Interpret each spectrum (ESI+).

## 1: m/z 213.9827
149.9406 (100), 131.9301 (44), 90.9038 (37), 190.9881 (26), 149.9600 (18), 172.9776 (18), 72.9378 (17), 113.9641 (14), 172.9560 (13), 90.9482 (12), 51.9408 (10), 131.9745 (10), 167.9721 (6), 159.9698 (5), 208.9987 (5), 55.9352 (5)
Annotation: Likely inorganic or metal-containing ion. It comes off at 398 s.

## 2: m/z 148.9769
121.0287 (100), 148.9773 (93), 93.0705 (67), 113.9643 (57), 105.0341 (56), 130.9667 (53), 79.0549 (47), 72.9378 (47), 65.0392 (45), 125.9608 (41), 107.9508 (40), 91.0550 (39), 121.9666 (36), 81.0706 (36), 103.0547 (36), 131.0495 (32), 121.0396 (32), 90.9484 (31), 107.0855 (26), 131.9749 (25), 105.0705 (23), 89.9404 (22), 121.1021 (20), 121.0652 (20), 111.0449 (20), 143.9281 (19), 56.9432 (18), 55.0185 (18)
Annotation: Likely inorganic or metal-containing ion. This scan alone may not settle the call. It comes off at 398 s.

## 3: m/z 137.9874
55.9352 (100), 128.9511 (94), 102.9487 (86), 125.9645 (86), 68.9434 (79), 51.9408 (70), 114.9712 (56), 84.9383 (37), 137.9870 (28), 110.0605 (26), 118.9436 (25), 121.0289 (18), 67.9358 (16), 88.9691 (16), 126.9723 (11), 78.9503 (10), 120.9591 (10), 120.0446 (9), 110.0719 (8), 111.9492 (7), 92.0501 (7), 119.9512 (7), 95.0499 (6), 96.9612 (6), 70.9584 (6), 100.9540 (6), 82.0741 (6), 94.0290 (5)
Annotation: Likely inorganic or metal-containing ion. It comes off at 400 s.

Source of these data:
Sample origin: Mus musculus
Mass spectrometer: Q Exactive Plus
Study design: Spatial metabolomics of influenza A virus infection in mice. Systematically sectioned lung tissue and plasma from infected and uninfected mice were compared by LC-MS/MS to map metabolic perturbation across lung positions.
Sample metadata: health: influenza; extract: methanol-water then dichloromethane-methanol; method: C8 reverse phase, positive polarity, ddMS2, Q Exactive Plus; treatment: influenza A virus infection; material: lung tissue
Title: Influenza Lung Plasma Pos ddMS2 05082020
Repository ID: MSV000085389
